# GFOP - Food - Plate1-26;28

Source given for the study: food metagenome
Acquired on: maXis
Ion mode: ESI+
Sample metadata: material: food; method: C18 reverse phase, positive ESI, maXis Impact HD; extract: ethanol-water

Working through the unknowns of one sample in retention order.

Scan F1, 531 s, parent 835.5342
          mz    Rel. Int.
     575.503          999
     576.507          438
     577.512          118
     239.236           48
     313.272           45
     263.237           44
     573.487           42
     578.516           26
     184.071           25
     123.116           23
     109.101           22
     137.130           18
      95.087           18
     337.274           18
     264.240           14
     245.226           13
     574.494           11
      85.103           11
Tentatively the lipid PI 34:2 (C43H79O13P, [M+H]+). (p = 0.64).
Fragment ions: 239.236 C16H31O+ | 263.237 C18H31O+ | 573.487 C37H65O4+ | 575.503 C37H67O4+

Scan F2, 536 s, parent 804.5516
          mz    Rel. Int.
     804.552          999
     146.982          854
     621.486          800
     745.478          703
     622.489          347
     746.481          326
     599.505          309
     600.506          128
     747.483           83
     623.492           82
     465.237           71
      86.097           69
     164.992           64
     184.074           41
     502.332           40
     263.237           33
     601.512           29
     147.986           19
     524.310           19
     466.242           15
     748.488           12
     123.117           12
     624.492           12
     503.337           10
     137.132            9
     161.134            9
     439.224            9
Tentatively the lipid PC 36:4 (C44H80NO8P, [M+Na]+). (p = 0.60).
Fragment ions: 86.097 C5H12N+ | 146.982 C2H5NaO4P+ | 164.992 C2H7NaO5P+ | 465.237 C23H39NaO6P+ | 599.505 C39H67O4+ | 745.478 C41H71NaO8P+ (C3H9N lost) | 804.552 C44H80NNaO8P+ precursor

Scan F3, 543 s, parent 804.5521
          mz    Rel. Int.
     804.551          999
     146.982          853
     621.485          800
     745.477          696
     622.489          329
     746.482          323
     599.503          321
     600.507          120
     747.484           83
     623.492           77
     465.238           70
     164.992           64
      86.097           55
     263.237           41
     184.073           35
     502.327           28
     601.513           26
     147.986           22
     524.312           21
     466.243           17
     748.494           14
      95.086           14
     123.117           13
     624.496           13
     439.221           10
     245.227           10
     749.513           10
Tentatively the lipid PC 36:4 (C44H80NO8P, [M+Na]+). (p = 0.60).
Fragment ions: 86.097 C5H12N+ | 146.982 C2H5NaO4P+ | 164.992 C2H7NaO5P+ | 263.237 C18H31O+ | 465.238 C23H39NaO6P+ | 745.477 C41H71NaO8P+ (C3H9N lost) | 804.551 C44H80NNaO8P+ precursor

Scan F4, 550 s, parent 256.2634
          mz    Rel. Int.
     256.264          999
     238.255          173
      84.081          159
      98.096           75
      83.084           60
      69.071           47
Likely formula C16H33NO ([M+H]+, ion C16H34NO+). A better scan would help confirm this. (p = 0.78).
Fragment ions: 69.071 C5H9+ | 84.081 C5H10N+ | 98.096 C6H12N+ | 256.264 C16H34NO+ precursor

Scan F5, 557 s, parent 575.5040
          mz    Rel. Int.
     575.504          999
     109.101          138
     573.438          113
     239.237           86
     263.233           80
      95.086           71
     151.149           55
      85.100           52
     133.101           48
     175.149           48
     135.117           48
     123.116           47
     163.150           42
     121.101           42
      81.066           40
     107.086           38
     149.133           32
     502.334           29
Best ion formula, uncertain: C37H67O4+. The call may need more than this one scan. (p = 0.74).
Fragment ions: 85.100 C6H13+ | 95.086 C7H11+ | 107.086 C8H11+ | 109.101 C8H13+ | 121.101 C9H13+ | 123.116 C9H15+ | 133.101 C10H13+ | 135.117 C10H15+ | 149.133 C11H17+ | 151.149 C11H19+ | 239.237 C16H31O+ | 575.504 C37H67O4+ precursor

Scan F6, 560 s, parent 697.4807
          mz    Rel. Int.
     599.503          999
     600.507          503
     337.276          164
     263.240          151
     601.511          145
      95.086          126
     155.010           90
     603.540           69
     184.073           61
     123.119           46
Likely formula C39H69O8P ([M+H]+, ion C39H70O8P+). Likely class: Glycerophospholipids. A better scan would help confirm this. (p = 0.90).
Fragment ions: 95.086 C7H11+ | 155.010 C3H8O5P+ | 599.503 C39H67O4+ (H3PO4 lost)

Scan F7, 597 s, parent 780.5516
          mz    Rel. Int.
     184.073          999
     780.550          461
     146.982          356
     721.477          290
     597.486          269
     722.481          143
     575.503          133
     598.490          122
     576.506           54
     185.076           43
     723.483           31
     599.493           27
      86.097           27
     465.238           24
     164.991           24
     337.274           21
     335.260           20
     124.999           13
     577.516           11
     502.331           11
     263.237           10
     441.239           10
Best ion formula, uncertain: C42H80NNaO8P+. Likely class: Glycerophospholipids. (p = 0.62).
Fragment ions: 146.982 C2H5NaO4P+ | 721.477 C39H71NaO8P+ (C3H9N lost) | 780.550 C42H80NNaO8P+ precursor

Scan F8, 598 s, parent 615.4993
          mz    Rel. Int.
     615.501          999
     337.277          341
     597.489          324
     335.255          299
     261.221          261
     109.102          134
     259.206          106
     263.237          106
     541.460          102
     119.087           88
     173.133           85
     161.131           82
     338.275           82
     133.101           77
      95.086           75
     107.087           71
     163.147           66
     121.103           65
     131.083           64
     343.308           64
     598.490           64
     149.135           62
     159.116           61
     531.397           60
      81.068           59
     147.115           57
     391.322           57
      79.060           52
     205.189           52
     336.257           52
Composition C39H67O5+; not identified further. A better scan would help confirm this.

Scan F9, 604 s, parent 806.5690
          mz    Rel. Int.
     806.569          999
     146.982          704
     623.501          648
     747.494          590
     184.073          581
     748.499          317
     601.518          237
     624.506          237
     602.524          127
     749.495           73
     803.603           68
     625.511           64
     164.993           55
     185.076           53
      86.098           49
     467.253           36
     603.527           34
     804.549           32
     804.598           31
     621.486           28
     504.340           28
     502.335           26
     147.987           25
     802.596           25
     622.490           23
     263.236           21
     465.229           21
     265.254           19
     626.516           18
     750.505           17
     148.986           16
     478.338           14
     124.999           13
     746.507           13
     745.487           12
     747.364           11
Composition C46H81NO8P+; not identified further. Likely class: Glycerophospholipids. (p = 0.95).
Fragment ions: 184.073 C5H15NO4P+ | 601.518 C39H69O4+ | 623.501 C34H72O7P+ | 747.494 C43H72O8P+ (C3H9N lost) | 806.569 C46H81NO8P+ precursor

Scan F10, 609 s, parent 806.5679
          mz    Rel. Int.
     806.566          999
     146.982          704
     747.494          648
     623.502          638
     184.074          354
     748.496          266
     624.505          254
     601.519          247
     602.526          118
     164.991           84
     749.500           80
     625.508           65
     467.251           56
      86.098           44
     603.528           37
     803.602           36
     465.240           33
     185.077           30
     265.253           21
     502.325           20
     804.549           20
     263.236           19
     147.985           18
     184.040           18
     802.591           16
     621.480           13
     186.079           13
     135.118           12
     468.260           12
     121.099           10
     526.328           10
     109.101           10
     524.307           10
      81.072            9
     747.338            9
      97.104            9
Best ion formula, uncertain: C44H82NNaO8P+. Likely class: Glycerophospholipids. (p = 0.74).
Fragment ions: 146.982 C2H5NaO4P+ | 747.494 C41H73NaO8P+ (C3H9N lost) | 806.566 C44H82NNaO8P+ precursor

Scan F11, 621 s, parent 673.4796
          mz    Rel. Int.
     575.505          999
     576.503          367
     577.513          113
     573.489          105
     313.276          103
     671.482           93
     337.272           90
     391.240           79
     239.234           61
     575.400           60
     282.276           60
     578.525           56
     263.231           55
Tentatively CCCCCCC=CCCCCCCCC(=O)OCC(COP(=O)(O)OCC)OC(=O)CCCCCCCC=CCCCCCC or a related isomer (C37H69O8P, [M+H]+). A better scan would help confirm this. (p = 0.51).
Structure candidates for C37H69O8P [M+H]+, most likely first: 0.51 CCCCCCC=CCCCCCCCC(=O)OCC(COP(=O)(O)OCC)OC(=O)CCCCCCCC=CCCCCCC | 0.05 CCCCCC=CCCCCCCCC(=O)OCC(COP(=O)(O)OCC)OC(=O)CCCCCCCC=CCCCCCCC | 0.04 CCCCCC=CCC=CCCCCCCCC(=O)OC(COC(=O)CCCCCCCCCCCCC)COP(=O)(O)OCC | 0.03 CCCC=CCCCCCCCC(=O)OCC(COP(=O)(O)OCC)OC(=O)CCCCCCCC=CCCCCCCCCC | 0.37 other
Fragment ions: 573.489 C37H65O4+ (H5O4P lost) | 575.505 C37H67O4+ (H3PO4 lost)

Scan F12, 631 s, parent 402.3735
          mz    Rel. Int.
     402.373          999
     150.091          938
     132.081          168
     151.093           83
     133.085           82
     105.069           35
Likely formula C27H47NO ([M+H]+, ion C27H48NO+). (p = 0.78).
Structure candidates for C27H47NO [M+H]+, most likely first: 0.18 N-octadecyl-3-phenylpropanamide, CCCCCCCCCCCCCCCCCCNC(=O)CCc1ccccc1 | 0.11 CCCCCCCCCCCCCCCCCCNC(=O)c1ccc(CC)cc1 (in silico) | 0.71 other
Fragment ions: 132.081 C9H10N+ | 150.091 C9H12NO+ | 402.373 C27H48NO+ precursor

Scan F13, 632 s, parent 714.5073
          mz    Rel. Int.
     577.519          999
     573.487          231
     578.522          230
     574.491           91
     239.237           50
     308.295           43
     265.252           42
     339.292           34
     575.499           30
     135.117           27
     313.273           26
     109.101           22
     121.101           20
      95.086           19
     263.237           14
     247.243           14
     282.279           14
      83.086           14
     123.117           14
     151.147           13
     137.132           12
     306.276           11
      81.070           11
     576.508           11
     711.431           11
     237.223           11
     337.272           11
Best ion formula, uncertain: C39H73NO8P+. (p = 0.85).
Fragment ions: 239.237 C16H31O+ | 265.252 C18H33O+ | 308.295 C20H38NO+ | 573.487 C37H65O4+ | 577.519 C37H69O4+

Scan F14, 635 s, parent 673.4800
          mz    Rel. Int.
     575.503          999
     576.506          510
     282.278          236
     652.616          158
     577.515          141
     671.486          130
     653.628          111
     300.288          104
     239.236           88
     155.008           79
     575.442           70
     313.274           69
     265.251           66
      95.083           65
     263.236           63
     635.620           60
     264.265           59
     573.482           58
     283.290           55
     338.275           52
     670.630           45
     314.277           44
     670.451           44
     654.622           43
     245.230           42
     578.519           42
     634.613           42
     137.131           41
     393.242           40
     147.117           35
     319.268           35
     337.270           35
Composition C37H70O8P+; not identified further. A better scan would help confirm this.

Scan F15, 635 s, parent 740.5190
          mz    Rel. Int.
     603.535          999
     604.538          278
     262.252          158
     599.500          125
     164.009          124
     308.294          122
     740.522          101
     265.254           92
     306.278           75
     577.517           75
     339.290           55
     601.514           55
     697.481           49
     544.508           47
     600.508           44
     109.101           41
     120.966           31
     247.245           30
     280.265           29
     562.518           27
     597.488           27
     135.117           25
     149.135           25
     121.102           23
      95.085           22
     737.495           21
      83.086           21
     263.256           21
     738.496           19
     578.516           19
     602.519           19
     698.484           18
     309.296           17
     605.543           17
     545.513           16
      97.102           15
Tentatively the lipid PE 34:1 (C39H76NO8P, [M+Na]+). A better scan would help confirm this. (p = 0.64).
Fragment ions: 109.101 C8H13+ | 164.009 C2H8NNaO4P+ | 262.252 C18H32N+ | 306.278 C18H37NNaO+ | 308.294 C20H38NO+ | 339.290 C21H39O3+ | 599.500 C37H68NaO4+ | 600.508 C33H72NNaO4P+ | 601.514 C37H70NaO4+ | 697.481 C37H71NaO8P+ (C2H5N lost) | 740.522 C39H76NNaO8P+ precursor
